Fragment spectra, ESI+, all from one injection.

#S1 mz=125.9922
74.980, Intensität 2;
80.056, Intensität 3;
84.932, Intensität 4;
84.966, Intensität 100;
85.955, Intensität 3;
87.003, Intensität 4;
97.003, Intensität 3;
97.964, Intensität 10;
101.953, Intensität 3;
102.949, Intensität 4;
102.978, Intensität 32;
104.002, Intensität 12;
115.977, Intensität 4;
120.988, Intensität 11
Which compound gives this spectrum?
Likely inorganic or metal-containing ion. Confidence 0.80. It comes off at 0.2 min.

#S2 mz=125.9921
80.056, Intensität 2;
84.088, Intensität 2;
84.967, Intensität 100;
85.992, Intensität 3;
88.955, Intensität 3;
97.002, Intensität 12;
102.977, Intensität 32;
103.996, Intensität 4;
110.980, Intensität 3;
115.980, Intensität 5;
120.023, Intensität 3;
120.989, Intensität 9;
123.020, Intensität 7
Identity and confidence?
Likely inorganic or metal-containing ion. Confidence 0.80. It comes off at 0.2 min.

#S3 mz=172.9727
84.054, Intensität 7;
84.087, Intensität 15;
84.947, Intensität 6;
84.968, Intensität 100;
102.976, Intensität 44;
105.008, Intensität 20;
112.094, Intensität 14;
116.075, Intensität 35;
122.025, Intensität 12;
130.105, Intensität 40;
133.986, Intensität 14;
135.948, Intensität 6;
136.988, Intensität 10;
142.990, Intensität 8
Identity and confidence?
Likely inorganic or metal-containing ion. This scan alone may not settle the call. Confidence 0.78. It comes off at 0.2 min.

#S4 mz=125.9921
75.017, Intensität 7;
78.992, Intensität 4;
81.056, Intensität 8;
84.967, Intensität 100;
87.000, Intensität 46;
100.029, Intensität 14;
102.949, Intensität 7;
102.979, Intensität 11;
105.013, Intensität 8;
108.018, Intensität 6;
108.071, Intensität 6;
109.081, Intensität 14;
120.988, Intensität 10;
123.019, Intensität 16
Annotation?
Likely inorganic or metal-containing ion. Confidence 0.80. It comes off at 0.2 min.

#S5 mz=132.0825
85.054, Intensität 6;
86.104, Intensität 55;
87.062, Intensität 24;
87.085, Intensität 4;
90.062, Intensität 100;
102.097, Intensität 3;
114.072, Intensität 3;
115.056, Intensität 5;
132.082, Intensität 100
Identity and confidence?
Precursor loses CH3NO to 87.062. It comes off at 0.3 min.

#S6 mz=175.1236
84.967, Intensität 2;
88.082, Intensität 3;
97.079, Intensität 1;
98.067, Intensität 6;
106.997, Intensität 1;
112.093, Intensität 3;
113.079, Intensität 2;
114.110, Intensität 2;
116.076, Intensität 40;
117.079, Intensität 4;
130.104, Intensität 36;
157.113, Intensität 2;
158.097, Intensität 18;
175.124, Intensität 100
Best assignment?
Precursor loses NH3 to 158.097. It comes off at 0.3 min.

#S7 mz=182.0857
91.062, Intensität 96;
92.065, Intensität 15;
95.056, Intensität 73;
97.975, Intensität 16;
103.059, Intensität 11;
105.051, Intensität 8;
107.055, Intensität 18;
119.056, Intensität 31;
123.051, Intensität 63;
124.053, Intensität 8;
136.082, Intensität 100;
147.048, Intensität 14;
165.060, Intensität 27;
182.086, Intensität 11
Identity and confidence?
Precursor loses NH3 to 165.060, CH2O2 to 136.082, C2H5NO2 to 107.055. It comes off at 0.3 min.

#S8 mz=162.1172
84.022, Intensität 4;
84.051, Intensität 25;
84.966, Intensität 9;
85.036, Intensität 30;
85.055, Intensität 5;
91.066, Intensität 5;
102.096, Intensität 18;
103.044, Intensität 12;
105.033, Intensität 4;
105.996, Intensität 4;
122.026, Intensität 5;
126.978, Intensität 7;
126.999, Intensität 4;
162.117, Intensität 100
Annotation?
Precursor loses C3H9N to 103.044, C2H4O2 to 102.096. It comes off at 0.3 min.

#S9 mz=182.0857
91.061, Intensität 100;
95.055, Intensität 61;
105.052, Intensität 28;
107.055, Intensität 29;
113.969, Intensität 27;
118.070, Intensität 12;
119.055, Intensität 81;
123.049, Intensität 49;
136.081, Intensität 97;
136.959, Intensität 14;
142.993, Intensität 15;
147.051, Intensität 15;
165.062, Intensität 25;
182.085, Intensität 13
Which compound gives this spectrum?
Precursor loses CH2O2 to 136.081, CH2O2 + H2O to 118.070, C2H5NO2 to 107.055. It comes off at 0.4 min.

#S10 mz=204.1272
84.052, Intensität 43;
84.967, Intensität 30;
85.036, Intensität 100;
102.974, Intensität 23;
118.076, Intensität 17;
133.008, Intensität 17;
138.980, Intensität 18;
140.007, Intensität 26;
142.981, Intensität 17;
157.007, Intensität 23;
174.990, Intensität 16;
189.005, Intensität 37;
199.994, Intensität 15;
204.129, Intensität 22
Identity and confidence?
Unassigned. It comes off at 0.4 min.

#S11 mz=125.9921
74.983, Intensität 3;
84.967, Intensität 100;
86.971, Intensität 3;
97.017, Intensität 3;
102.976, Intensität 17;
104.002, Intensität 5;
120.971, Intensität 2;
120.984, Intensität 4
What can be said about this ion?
Likely inorganic or metal-containing ion. Confidence 0.80. It comes off at 0.4 min.

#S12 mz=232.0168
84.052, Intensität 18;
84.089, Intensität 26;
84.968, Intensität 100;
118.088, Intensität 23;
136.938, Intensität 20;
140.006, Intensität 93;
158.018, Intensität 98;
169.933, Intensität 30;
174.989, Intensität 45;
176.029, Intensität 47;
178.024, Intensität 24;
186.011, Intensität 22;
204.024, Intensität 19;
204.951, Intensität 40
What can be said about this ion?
Precursor loses CO to 204.024, C2H2O3 to 158.018. It comes off at 0.5 min.

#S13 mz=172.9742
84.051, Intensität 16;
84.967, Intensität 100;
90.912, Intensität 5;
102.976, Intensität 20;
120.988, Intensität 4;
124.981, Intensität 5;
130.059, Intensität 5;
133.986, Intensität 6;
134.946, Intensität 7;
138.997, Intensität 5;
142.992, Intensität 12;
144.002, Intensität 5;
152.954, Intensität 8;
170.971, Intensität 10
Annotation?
Likely inorganic or metal-containing ion. Confidence 0.80. It comes off at 0.6 min.

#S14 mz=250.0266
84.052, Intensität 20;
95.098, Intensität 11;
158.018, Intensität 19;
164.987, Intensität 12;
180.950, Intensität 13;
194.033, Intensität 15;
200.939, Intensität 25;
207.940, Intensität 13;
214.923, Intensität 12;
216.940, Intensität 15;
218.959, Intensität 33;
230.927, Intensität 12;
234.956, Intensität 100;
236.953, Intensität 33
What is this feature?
No annotation. It comes off at 0.6 min.

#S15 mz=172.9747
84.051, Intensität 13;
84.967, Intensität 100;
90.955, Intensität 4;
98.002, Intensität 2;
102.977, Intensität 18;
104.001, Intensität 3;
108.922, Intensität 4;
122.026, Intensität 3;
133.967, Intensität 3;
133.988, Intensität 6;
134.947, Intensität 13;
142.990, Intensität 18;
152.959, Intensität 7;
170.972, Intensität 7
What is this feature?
Likely inorganic or metal-containing ion. Confidence 0.80. It comes off at 0.6 min.

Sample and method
Organism or sample type: Mus musculus
MS platform: impact
Preparation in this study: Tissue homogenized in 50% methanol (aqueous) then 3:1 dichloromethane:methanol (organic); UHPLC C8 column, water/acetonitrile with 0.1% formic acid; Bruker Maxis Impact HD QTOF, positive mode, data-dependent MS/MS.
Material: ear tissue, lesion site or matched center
Time: 8 weeks post-infection
Extract: organic (dichloromethane:methanol 3:1)
Treatment: uninfected control
Data set: Leishmania major ear infection Apr 2017
Tags: cutaneous leishmaniasis, ear
